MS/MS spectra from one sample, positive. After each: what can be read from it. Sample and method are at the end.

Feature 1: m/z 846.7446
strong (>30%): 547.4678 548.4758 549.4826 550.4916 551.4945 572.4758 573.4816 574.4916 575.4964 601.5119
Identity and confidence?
Ion formula probably C53H98NO6+. The selected precursor is its M+2 isotope peak. Elutes at 1615 s.

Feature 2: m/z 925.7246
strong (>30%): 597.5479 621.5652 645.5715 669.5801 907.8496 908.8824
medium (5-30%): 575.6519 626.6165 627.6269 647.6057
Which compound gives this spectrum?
The ion is C59H98NaO6+. This scan alone may not settle the call. Elutes at 1621 s.

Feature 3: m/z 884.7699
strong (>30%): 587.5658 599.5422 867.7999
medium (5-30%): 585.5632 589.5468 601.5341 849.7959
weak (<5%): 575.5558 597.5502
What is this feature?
Ion formula probably C56H102NO6+. Much of the strong signal is not assigned to this ion. Elutes at 1625 s.

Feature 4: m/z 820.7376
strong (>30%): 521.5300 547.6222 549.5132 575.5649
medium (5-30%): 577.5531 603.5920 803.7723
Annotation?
Ion formula probably C51H98NO6+. (p = 0.72). Elutes at 1629 s.
Fragment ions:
  521.5300 C35H69O2+
  577.5531 C38H73O3+

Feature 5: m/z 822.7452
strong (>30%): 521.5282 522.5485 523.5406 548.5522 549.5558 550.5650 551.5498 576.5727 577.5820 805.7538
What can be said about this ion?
The ion is C51H98NO6+. The selected precursor is its M+2 isotope peak. Elutes at 1631 s.

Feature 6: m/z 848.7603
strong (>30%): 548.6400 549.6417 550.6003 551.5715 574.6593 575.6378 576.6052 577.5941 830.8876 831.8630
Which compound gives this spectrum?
Ion formula probably C53H100NO6+. The selected precursor is its M+2 isotope peak. Elutes at 1633 s.

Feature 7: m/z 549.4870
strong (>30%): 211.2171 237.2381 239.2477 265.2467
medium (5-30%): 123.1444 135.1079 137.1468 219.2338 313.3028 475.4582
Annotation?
The ion is C35H65O4+. This scan alone may not settle the call. Much of the strong signal is not assigned to this ion. Elutes at 1634 s.

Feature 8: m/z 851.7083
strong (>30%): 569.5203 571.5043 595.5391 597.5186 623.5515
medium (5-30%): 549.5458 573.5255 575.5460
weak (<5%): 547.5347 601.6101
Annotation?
The ion is C53H96NaO6+. This scan alone may not settle the call. Elutes at 1635 s.

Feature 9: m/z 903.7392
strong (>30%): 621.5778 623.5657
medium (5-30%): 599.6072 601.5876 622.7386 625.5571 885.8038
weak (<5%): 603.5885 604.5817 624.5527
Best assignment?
Ion formula probably C57H100NaO6+. Another ion of the same compound would help confirm this. Elutes at 1641 s.

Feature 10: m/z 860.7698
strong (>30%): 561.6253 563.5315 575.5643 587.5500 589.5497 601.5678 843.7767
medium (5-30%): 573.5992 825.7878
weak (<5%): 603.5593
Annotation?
Ion formula probably C54H102NO6+. Elutes at 1648 s.

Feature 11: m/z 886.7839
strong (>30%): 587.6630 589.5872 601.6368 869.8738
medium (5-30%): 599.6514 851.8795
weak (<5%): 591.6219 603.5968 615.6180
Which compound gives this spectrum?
Ion formula probably C56H104NO6+. Elutes at 1650 s.

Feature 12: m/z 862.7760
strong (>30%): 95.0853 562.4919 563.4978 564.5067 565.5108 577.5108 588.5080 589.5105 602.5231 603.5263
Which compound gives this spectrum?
Ion formula probably C54H102NO6+. The selected precursor is its M+2 isotope peak. Elutes at 1651 s.

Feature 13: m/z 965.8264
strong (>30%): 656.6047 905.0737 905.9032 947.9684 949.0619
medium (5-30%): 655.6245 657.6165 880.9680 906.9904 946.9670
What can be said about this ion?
Ion formula probably C61H109N2O6+. Another ion of the same compound would help confirm this. Elutes at 1656 s.

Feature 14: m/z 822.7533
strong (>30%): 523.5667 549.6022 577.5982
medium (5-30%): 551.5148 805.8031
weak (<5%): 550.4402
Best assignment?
The ion is C51H100NO6+. This scan alone may not settle the call. Elutes at 1659 s.

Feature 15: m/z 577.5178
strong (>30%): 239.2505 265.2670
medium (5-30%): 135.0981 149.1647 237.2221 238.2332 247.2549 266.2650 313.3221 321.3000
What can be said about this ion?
The ion is C37H69O4+. This scan alone may not settle the call. Elutes at 1661 s.

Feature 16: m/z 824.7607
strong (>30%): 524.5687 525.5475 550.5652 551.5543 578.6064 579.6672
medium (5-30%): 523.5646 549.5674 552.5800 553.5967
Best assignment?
Ion formula probably C51H100NO6+. The selected precursor is its M+2 isotope peak. Elutes at 1663 s.

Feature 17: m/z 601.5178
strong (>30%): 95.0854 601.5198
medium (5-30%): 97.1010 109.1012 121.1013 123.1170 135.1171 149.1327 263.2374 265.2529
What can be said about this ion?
Ion C39H69O4+, likely [M+H-H2O]+ of C39H70O5; structure open. (p = 0.85). Elutes at 1664 s.
Fragment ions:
  95.0854 C7H11+
  97.1010 C7H13+
  109.1012 C8H13+
  121.1013 C9H13+
  123.1170 C9H15+
  135.1171 C10H15+
  149.1327 C11H17+
  263.2374 C18H31O+
  265.2529 C18H33O+
  601.5198 C39H69O4+ precursor

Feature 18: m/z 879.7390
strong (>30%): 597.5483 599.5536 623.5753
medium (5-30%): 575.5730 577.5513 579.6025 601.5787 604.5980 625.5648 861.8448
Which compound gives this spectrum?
Ion C55H100NaO6+, likely [M+Na]+ of C55H100O6; structure open. This scan alone may not settle the call. (p = 0.92). Elutes at 1665 s.
Fragment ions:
  575.5730 C37H76NaO2+
  577.5513 C36H74NaO3+
  597.5483 C37H73O5+
  601.5787 C37H77O5+

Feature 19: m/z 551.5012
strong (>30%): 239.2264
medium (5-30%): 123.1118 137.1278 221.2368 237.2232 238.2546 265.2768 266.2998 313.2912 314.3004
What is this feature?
Ion formula probably C35H67O4+. This scan alone may not settle the call. Elutes at 1667 s.

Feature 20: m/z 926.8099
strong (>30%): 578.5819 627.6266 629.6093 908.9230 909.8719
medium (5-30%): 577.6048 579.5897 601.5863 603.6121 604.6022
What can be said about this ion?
The ion is C59H106NO6+. The selected precursor is its M+2 isotope peak. Elutes at 1667 s.

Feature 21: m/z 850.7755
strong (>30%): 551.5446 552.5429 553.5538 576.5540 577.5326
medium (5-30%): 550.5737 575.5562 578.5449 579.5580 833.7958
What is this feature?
Ion formula probably C53H102NO6+. The selected precursor is its M+2 isotope peak. Elutes at 1669 s.

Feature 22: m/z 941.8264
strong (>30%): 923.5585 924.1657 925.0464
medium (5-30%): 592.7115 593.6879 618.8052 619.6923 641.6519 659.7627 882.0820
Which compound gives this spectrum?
Ion formula probably C59H109N2O6+. Another ion of the same compound would help confirm this. Elutes at 1671 s.

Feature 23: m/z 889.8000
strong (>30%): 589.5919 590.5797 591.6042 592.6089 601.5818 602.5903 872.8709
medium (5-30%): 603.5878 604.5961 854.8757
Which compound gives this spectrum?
Ion formula probably C56H106NO6+. The selected precursor is its M+1 isotope peak. Elutes at 1673 s.

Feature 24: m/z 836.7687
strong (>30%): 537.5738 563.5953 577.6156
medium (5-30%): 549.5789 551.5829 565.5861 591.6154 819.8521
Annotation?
The ion is C52H102NO6+. This scan alone may not settle the call. Elutes at 1677 s.

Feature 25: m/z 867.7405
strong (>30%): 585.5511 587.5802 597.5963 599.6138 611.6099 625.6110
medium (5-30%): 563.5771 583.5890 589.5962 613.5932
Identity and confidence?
The ion is C54H100NaO6+. Class: Glycerolipids. This scan alone may not settle the call. (p = 0.95). Elutes at 1682 s.
Fragment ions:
  563.5771 C38H75O2+
  599.6138 C42H79O+
  611.6099 C41H80NaO+
  613.5932 C42H77O2+
  625.6110 C40H81O4+

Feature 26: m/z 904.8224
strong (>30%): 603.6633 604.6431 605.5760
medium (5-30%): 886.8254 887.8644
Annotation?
The ion is C57H108NO6+. The selected precursor is its M+2 isotope peak. Elutes at 1691 s.

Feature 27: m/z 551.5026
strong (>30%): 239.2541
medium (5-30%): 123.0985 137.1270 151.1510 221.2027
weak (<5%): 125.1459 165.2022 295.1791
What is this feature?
The ion is C35H67O4+. This scan alone may not settle the call. Elutes at 1694 s.

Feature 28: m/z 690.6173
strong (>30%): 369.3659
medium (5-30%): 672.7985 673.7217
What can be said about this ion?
Ion formula probably C47H80NO2+. This scan alone may not settle the call. Much of the strong signal is not assigned to this ion. Elutes at 1695 s.

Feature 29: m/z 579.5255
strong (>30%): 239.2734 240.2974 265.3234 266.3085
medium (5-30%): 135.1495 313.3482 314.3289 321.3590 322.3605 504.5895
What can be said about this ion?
Ion formula probably C37H69O4+. The selected precursor is its M+2 isotope peak. Elutes at 1696 s.

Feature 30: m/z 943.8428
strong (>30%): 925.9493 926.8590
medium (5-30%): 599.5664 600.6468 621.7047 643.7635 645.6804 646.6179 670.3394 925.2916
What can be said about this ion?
Ion formula probably C59H111N2O6+. Another ion of the same compound would help confirm this. Elutes at 1697 s.

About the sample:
Mass spectrometer: LTQ Velos ETD
Run type: pooled QC
Method: LC-MS/MS lipidomics positive mode
Dataset: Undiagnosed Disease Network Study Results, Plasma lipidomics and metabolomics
